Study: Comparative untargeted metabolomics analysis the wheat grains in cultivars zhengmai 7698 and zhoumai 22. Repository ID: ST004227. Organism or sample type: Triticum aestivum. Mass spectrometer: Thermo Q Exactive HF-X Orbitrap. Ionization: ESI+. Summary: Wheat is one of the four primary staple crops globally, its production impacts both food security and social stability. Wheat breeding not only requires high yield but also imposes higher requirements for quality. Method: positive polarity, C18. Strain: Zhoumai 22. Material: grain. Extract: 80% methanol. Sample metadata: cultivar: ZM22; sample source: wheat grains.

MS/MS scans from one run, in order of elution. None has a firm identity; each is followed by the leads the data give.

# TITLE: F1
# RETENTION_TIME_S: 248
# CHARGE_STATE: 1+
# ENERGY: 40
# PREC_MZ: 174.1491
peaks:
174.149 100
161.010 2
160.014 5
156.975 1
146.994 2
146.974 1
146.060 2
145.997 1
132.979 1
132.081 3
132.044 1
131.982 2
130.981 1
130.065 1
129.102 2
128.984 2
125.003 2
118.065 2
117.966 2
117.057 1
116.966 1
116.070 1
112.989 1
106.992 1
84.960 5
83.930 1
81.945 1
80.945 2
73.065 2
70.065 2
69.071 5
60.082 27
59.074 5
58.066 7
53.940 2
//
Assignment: Ion C9H20NO2+, likely [M+H]+ of C9H19NO2; structure open. Estimated probability 0.70.

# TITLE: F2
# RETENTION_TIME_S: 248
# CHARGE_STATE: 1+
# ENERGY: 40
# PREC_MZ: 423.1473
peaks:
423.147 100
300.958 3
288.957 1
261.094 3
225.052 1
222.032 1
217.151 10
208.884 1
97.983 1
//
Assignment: Neutral losses: C6H10O5 to 261.094. Best ion formula, uncertain: C15H28NaO12+. A better scan would help confirm this.

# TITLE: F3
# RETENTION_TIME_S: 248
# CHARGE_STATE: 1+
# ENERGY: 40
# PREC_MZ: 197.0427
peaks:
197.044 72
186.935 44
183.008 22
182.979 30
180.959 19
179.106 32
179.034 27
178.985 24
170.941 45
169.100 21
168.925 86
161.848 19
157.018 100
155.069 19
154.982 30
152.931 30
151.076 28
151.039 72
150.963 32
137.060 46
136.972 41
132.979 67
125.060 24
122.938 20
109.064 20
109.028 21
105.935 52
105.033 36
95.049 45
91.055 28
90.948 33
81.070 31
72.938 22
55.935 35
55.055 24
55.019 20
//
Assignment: Neutral losses: CH2O2 to 151.039. Low-mass fragments fit 95.049 C6H7O+, 55.055 C4H7+, 55.019 C3H3O+. The spectrum may be mixed.

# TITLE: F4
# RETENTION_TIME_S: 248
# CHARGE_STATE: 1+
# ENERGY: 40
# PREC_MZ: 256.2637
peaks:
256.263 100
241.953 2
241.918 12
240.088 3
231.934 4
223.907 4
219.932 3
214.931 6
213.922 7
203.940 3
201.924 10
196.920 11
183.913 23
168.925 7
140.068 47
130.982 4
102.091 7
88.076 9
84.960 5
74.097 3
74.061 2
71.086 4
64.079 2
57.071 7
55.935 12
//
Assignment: Ion C16H34NO+, likely [M+H]+ of C16H33NO; structure open. Much of the strong signal is not assigned to this ion. The spectrum may be mixed.

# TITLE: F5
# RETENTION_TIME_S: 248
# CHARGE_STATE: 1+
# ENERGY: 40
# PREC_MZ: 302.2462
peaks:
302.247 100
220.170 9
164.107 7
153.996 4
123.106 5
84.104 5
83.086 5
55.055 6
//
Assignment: Best ion formula, uncertain: C20H32NO+. Estimated probability 0.67.

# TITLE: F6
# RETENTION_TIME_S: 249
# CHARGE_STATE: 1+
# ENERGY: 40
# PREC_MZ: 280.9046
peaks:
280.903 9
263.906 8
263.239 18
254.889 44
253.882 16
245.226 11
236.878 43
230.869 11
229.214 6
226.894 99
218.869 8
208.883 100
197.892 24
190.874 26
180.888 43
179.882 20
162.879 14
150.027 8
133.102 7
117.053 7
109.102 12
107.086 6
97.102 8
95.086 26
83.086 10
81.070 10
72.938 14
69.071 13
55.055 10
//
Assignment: Likely inorganic or metal-containing ion. Estimated probability 0.80. The spectrum may be mixed.

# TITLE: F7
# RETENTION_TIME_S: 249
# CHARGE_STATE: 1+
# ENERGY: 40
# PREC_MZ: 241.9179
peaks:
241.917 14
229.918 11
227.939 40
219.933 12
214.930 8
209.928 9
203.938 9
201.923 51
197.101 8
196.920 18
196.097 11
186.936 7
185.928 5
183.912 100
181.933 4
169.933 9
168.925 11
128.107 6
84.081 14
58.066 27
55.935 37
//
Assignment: Reads as iron adduct ion (FeC3H6O7S+). Estimated probability 0.87. The spectrum may be mixed.

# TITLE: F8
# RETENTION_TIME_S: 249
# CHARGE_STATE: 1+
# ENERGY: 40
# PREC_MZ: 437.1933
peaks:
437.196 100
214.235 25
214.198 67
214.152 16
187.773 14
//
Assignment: Best ion formula, uncertain: C24H30NaO6+.

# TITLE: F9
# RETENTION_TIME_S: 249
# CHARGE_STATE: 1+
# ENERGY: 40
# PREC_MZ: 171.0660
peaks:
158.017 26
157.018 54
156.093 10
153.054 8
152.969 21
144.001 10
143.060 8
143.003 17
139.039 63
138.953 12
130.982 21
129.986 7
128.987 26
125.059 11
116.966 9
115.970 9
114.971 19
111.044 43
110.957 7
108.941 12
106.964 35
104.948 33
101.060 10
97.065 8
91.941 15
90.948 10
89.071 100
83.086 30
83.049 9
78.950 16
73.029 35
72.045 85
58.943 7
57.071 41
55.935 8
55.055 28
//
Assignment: Neutral losses: CH4O to 139.039, C2H4O2 to 111.044. Low-mass fragments fit 111.044 C6H7O2+, 89.071 C3H9N2O+, 83.086 C6H11+, 73.029 C3H5O2+, 57.071 C4H9+. The spectrum may be mixed.

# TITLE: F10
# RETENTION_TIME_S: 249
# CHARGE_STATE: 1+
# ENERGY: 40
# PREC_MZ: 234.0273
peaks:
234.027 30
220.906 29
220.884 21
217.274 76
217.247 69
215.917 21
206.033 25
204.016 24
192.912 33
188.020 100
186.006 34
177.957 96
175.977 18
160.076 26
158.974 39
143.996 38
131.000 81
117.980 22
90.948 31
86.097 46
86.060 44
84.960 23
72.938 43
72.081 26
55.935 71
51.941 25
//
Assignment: Low-mass fragments fit 86.060 C4H8NO+. The spectrum may be mixed.

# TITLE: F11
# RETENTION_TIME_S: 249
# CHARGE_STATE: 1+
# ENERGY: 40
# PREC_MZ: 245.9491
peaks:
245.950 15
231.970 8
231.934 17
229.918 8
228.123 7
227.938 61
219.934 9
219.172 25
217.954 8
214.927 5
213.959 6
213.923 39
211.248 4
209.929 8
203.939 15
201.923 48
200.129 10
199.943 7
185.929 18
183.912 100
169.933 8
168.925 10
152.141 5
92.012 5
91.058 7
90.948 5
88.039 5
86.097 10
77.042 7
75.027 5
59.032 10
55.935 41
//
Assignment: Likely inorganic or metal-containing ion. Estimated probability 0.80.

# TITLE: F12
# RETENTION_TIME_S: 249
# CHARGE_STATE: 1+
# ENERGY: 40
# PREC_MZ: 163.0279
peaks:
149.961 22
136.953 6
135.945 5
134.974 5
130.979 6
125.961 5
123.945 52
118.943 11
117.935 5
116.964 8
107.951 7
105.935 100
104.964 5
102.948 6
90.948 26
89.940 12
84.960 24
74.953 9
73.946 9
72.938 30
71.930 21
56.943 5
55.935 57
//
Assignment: Likely inorganic or metal-containing ion. Estimated probability 0.80. The spectrum may be mixed.

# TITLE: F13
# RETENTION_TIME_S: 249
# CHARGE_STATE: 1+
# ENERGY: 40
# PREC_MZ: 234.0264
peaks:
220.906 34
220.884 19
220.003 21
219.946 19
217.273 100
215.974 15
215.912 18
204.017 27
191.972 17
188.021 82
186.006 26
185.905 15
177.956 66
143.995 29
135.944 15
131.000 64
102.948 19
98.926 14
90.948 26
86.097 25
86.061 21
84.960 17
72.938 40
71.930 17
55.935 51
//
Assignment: Neutral losses: CH2O2 to 188.021. Low-mass fragments fit 86.061 C4H8NO+. The spectrum may be mixed.

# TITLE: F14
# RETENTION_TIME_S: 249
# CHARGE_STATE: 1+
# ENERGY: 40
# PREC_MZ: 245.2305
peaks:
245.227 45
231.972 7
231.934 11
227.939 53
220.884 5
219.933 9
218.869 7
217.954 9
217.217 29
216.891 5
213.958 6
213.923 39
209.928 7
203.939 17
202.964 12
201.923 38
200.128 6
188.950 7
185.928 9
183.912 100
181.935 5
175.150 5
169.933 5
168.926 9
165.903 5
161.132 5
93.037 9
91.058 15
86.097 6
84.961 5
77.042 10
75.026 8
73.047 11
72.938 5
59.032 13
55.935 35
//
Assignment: Unassigned. The spectrum may be mixed.

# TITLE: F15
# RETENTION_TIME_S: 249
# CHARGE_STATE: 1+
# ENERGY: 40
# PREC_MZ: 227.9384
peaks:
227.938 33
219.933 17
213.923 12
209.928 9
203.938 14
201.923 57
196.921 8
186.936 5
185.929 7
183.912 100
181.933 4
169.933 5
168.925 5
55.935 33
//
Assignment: Likely inorganic or metal-containing ion. Estimated probability 0.80.
